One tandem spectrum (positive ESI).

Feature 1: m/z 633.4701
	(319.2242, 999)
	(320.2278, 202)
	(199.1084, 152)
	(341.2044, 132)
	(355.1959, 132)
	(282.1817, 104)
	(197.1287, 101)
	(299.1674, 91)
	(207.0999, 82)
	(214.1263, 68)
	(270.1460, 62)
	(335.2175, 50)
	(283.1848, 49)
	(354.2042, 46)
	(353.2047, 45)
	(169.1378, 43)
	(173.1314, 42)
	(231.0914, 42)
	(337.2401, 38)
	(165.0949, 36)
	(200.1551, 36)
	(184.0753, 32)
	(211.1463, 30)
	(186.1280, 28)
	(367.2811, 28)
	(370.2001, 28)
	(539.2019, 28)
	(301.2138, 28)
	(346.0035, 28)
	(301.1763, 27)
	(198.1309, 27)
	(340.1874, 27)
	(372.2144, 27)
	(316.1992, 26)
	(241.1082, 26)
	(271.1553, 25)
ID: Best ion formula, uncertain: C36H66NaO7+. Another ion of the same compound would help confirm this. (p = 0.77). RT = 392 s.
Fragment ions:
319.2242 = C18H32NaO3+
299.1674 = C19H23O3+
207.0999 = C10H16NaO3+

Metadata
Organisms in the study include: Trachymyrmex septentrionalis, Trichoderma sp. JKS1884
Instrument: maXis
Extract: dichloromethane:methanol 2:1
Treatment: Trichoderma sp. JKS1884
Time: day 2
Material: fungus garden
Title: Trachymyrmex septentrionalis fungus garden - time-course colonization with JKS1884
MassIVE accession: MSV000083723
